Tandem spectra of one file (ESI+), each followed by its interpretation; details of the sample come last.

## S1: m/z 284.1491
  121.065 | 46 "C8H9O+"
  122.069 | 4
  146.079 | 7
  147.086 | 3
  192.109 | 3
  208.093 | 3
  209.106 | 3
  266.138 | 100 "C14H20NO4+ loss of H2O"
  267.140 | 21
  284.149 | 28 "C14H22NO5+ (precursor)"
Identity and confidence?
C14H22NO5+; most likely C14H21NO5 as [M+H]+. No structure assigned. A better scan would help confirm this. Confidence 0.74. Retention 0.6 min.
Ranked candidates for C14H21NO5 [M+H]+: 0.10 3,4,5,6-tetrahydroxy-2-(2-phenylethylamino)hexanal, O=CC(NCCc1ccccc1)C(O)C(O)C(O)CO | 0.04 OCC1OC(O)(CNCCc2ccccc2)C(O)C1O (in silico) | 0.04 OC1COC(O)(CNCCc2ccccc2)C(O)C1O (in silico) | 0.82 something else

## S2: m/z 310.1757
  98.059 | 16 "C5H8NO+"
  116.067 | 10
  123.083 | 9
  126.057 | 13
  136.062 | 14 "C7H8N2O+•"
  167.115 | 14
  195.112 | 17 "C10H15N2O2+"
  213.122 | 77 "C10H17N2O3+ loss of C5H7NO"
  214.125 | 12
  310.176 | 100 "C15H24N3O4+ (precursor)"
What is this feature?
Best ion formula, uncertain: C15H24N3O4+. A better scan would help confirm this. Confidence 0.65. Retention 0.6 min.
Ranked candidates for C15H23N3O4 [M+H]+: 0.12 Pro-Pro-Pro, O=C(O)C1CCCN1C(=O)C1CCCN1C(=O)C1CCCN1 | 0.88 something else

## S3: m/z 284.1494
  102.866 | 4
  121.065 | 46 "C8H9O+"
  136.931 | 3
  146.081 | 7 "C6H12NO3+"
  156.073 | 3
  172.041 | 3
  214.955 | 3
  266.139 | 100 "C14H20NO4+ loss of H2O"
  267.137 | 12
  284.150 | 18 "C14H22NO5+ (precursor)"
What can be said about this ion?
C14H22NO5+; most likely C14H21NO5 as [M+H]+. No structure assigned. A better scan would help confirm this. Confidence 0.78. Retention 0.6 min.
Ranked candidates for C14H21NO5 [M+H]+: 0.10 3,4,5,6-tetrahydroxy-2-(2-phenylethylamino)hexanal, O=CC(NCCc1ccccc1)C(O)C(O)C(O)CO | 0.04 OCC1OC(O)(CNCCc2ccccc2)C(O)C1O (in silico) | 0.04 OC1COC(O)(CNCCc2ccccc2)C(O)C1O (in silico) | 0.82 something else

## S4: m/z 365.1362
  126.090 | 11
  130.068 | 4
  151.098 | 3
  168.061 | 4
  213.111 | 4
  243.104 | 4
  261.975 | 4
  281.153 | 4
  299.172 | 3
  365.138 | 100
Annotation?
Best ion formula, uncertain: C20H22NaO5+. Another ion of the same compound would help confirm this. Retention 0.6 min.

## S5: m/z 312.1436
  95.052 | 6
  105.034 | 12 "C7H5O+"
  149.060 | 100 "C9H9O2+"
  178.085 | 9 "C10H12NO2+"
  248.124 | 15
  276.070 | 5
  276.127 | 11
  294.132 | 37 "C15H20NO5+ loss of H2O"
  295.138 | 13
  312.146 | 7 "C15H22NO6+ (precursor)"
What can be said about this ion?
C15H22NO6+; most likely C15H21NO6 as [M+H]+. No structure assigned. A better scan would help confirm this. Confidence 0.70. Retention 0.8 min.

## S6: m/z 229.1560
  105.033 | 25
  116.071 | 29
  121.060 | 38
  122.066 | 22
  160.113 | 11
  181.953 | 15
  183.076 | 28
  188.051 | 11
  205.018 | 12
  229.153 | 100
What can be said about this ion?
Fragments with one fitting formula: 116.071 C5H10NO2+. No confident formula. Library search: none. Retention 0.9 min.

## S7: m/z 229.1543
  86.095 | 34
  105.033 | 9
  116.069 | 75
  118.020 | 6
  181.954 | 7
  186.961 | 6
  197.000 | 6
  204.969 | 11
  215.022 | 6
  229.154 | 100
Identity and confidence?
The ion is C11H21N2O3+. A better scan would help confirm this. Retention 0.9 min.

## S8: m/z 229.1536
  81.073 | 8
  86.096 | 63 "C5H12N+"
  116.071 | 100 "C5H10NO2+"
  117.074 | 18
  124.948 | 7
  145.929 | 9
  186.956 | 17
  203.946 | 8
  204.966 | 15
  229.155 | 85 "C11H21N2O3+ (precursor)"
Annotation?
C11H21N2O3+; most likely C11H20N2O3 as [M+H]+. No structure assigned. Likely class: Carboxylic acids and derivatives. A better scan would help confirm this. Confidence 0.82. Retention 1.0 min.
Ranked candidates for C11H20N2O3 [M+H]+: 0.16 H-Ile-Pro-OH, CCC(C)C(N)C(=O)N1CCCC1C(=O)O | 0.11 Leucylproline, CC(C)CC(N)C(=O)N1CCCC1C(=O)O | 0.73 something else

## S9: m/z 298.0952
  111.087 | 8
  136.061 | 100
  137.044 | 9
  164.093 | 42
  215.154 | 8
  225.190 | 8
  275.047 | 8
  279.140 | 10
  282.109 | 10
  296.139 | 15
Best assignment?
Candidate ion formulas, none certain: C13H16NO7+ (score 0.12, explains 37%). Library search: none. Retention 1.0 min.

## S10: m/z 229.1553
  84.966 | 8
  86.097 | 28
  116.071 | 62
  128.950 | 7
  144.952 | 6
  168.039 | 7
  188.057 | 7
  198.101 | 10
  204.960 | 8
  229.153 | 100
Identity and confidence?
Fragments with one fitting formula: 116.071 C5H10NO2+, 86.097 C5H12N+. No confident formula. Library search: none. Retention 1.0 min.

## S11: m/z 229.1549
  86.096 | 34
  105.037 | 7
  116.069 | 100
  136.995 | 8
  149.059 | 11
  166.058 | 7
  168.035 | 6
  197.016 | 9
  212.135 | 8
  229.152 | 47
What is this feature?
The ion is C11H21N2O3+. A better scan would help confirm this. Retention 1.0 min.

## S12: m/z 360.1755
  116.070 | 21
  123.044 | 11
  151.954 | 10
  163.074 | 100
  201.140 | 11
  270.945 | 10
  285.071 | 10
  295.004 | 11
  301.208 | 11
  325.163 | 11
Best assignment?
Fragments with one fitting formula: 116.070 C5H10NO2+. Candidate ion formulas, none certain: C19H26N3O2S+ (score 0.24, explains 56%). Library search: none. Retention 1.1 min.

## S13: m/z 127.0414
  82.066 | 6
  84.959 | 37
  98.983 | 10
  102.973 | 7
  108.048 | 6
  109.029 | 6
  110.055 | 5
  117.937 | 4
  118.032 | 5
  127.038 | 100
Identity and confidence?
Likely inorganic or metal-containing ion. A better scan would help confirm this. Confidence 0.68. Retention 1.1 min.

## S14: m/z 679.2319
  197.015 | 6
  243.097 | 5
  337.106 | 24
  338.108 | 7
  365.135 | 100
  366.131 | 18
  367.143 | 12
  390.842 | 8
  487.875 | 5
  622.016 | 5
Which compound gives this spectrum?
Candidate ion formulas, none certain: C26H39N4O17+ (score 0.08, explains 67%). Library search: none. Retention 1.3 min.

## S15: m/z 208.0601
  105.035 | 10 "C7H5O+"
  148.039 | 3
  161.188 | 4
  162.054 | 100 "C9H8NO2+ loss of CH2O2"
  163.054 | 8
  172.095 | 3
  190.048 | 24
  191.050 | 5
  196.045 | 4
  208.061 | 22 "C10H10NO4+ (precursor)"
What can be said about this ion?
C10H10NO4+; most likely C10H9NO4 as [M+H]+. No structure assigned. A better scan would help confirm this. Confidence 0.84. Retention 1.4 min.

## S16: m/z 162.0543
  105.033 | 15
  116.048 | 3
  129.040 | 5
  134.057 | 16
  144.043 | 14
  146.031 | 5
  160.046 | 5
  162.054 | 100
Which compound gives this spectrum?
Best ion formula, uncertain: C9H8NO2+. A better scan would help confirm this. Retention 1.4 min.

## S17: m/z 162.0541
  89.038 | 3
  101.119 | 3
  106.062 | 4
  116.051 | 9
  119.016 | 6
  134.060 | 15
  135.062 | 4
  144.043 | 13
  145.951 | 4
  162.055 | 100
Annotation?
Precursor loses H2O to 144.043, CO to 134.060. No confident formula. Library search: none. Retention 1.5 min.

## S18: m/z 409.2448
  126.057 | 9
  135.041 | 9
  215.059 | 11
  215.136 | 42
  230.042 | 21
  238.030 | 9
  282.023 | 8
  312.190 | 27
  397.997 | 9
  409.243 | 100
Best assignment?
Best ion formula, uncertain: C20H33N4O5+. A better scan would help confirm this. Retention 1.5 min.

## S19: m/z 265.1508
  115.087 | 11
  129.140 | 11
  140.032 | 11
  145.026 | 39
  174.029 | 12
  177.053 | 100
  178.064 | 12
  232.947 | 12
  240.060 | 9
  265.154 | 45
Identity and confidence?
Fragments with one fitting formula: 115.087 C5H11N2O+. No confident formula. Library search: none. Retention 1.8 min.

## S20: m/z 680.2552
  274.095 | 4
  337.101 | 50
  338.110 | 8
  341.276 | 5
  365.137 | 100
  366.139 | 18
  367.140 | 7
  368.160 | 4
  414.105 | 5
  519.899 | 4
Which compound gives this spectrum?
Candidate ion formulas, none certain: C30H43NNaO15+ (score 0.09, explains 76%). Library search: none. Retention 1.9 min.

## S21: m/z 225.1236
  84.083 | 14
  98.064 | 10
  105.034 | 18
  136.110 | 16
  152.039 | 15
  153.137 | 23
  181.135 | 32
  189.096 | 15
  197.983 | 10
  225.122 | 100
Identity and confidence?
Best ion formula, uncertain: C11H17N2O3+. A better scan would help confirm this. Retention 2.0 min.

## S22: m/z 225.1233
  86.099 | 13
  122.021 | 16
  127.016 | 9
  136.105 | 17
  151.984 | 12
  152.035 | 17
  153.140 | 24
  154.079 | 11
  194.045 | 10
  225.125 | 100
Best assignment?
Best ion formula, uncertain: C11H17N2O3+. A better scan would help confirm this. Retention 2.0 min.

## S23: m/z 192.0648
  128.049 | 6 "C9H6N+ loss of CH2O2 + H2O"
  132.045 | 4
  146.060 | 100 "C9H8NO+ loss of CH2O2"
  147.063 | 6
  174.053 | 39
  192.065 | 24 "C10H10NO3+ (precursor)"
Which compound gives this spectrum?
C10H10NO3+; most likely C10H9NO3 as [M+H]+. No structure assigned. A better scan would help confirm this. Confidence 0.73. Retention 2.1 min.
Ranked candidates for C10H9NO3 [M+H]+: 0.44 (2-oxo-2,3-dihydro-1H-indol-3-yl)acetic acid, O=C(O)CC1C(O)=Nc2ccccc21 | 0.04 5-hydroxyindole-3-acetic acid, O=C(O)Cc1c[nH]c2ccc(O)cc12 | 0.52 something else

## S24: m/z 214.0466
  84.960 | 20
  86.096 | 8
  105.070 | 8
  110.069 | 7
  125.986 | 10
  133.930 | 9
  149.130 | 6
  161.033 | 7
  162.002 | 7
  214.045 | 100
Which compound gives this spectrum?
Fragments with one fitting formula: 105.070 C8H9+. No confident formula. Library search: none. Retention 2.1 min.

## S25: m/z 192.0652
  128.049 | 11 "C9H6N+ loss of CH2O2 + H2O"
  146.059 | 100 "C9H8NO+ loss of CH2O2"
  147.064 | 6
  174.054 | 39
  175.060 | 3
  192.064 | 22 "C10H10NO3+ (precursor)"
Annotation?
Likely (2-oxo-2,3-dihydro-1H-indol-3-yl)acetic acid, O=C(O)CC1C(O)=Nc2ccccc21 (C10H9NO3, [M+H]+). Likely class: Indoles and derivatives. Confidence 0.78. Retention 2.1 min.
Ranked candidates for C10H9NO3 [M+H]+: 0.78 (2-oxo-2,3-dihydro-1H-indol-3-yl)acetic acid, O=C(O)CC1C(O)=Nc2ccccc21 | 0.03 4-hydroxy-1,2-dihydroquinoline-2-carboxylic acid, O=C(O)C1C=C(O)c2ccccc2N1 | 0.19 something else

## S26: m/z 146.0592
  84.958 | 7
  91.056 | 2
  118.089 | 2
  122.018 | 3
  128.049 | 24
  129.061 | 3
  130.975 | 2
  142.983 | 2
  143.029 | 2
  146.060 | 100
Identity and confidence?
Precursor loses H2O to 128.049. Fragments with one fitting formula: 128.049 C9H6N+. No confident formula. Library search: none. Retention 2.1 min.

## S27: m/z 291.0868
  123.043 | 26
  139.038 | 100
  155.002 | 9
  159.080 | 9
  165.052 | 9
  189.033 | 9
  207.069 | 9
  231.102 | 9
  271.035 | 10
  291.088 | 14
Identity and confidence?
The ion is C15H15O6+. Retention 2.2 min.

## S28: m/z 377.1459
  105.031 | 4 "C2H5N2O3+"
  149.061 | 8 "C9H9O2+"
  166.138 | 3
  172.086 | 6 "C10H10N3+"
  198.069 | 4 "C13H10O2+•"
  216.074 | 6 "C8H12N2O5+•"
  243.087 | 25
  244.089 | 3
  287.012 | 2
  377.145 | 100 "C17H21N4O6+ (precursor)"
What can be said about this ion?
[M+H]+ of C17H20N4O6; best candidate, uncertain: Riboflavin, Cc1cc2nc3c(=O)[nH]c(=O)nc-3n(CC(O)C(O)C(O)CO)c2cc1C. Likely class: Pteridines and derivatives. Confidence 0.59. Retention 2.3 min.
Ranked candidates for C17H20N4O6 [M+H]+: 0.59 Riboflavin, Cc1cc2nc3c(=O)[nH]c(=O)nc-3n(CC(O)C(O)C(O)CO)c2cc1C | 0.10 Cc1cc2nc(-c3nnco3)c(=O)n(CC(O)C(O)C(O)CO)c2cc1C | 0.05 Cc1cc2nc3[nH]c(=O)n(CC(O)C(O)C(O)CO)c(=O)c3nc2cc1C | 0.04 Cc1cc2nc3c(=O)[nH]c(=O)[nH]c3nc2cc1CCC(O)C(O)C(O)CO | 0.22 something else

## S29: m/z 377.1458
  133.976 | 4
  149.057 | 16 "C7H7N3O+•"
  198.062 | 6
  216.074 | 8 "C8H12N2O5+•"
  243.088 | 23
  244.087 | 4 "C16H10N3+"
  310.064 | 4
  313.357 | 4
  359.136 | 4 "C17H19N4O5+ loss of H2O"
  377.144 | 100 "C17H21N4O6+ (precursor)"
Annotation?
[M+H]+ of C17H20N4O6; best candidate, uncertain: Riboflavin, Cc1cc2nc3c(=O)[nH]c(=O)nc-3n(CC(O)C(O)C(O)CO)c2cc1C. Likely class: Pteridines and derivatives. Confidence 0.56. Retention 2.3 min.
Ranked candidates for C17H20N4O6 [M+H]+: 0.56 Riboflavin, Cc1cc2nc3c(=O)[nH]c(=O)nc-3n(CC(O)C(O)C(O)CO)c2cc1C | 0.10 Cc1ccc2c(nc3c(=O)[nH]c(=O)nc-3n2CC(O)C(O)C(O)CO)c1C | 0.34 something else

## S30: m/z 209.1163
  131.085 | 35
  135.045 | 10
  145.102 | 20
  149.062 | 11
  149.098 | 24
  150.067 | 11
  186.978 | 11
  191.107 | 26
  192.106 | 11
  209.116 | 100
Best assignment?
Best ion formula, uncertain: C12H17O3+. A better scan would help confirm this. Retention 2.3 min.

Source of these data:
Organism or sample type: Homo sapiens
Mass spectrometer: impact
Study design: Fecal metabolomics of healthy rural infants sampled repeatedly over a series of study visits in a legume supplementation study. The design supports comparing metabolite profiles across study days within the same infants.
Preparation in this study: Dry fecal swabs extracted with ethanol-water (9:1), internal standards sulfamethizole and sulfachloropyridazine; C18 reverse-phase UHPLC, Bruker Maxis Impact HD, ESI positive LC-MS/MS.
Run details: method: C18 reverse phase, ESI positive, Maxis Impact HD; material: feces; extract: ethanol-water (9:1); clinical group: healthy; time: day 6
Study: Malawi Legume Study
Tags: Stool, metabolomics
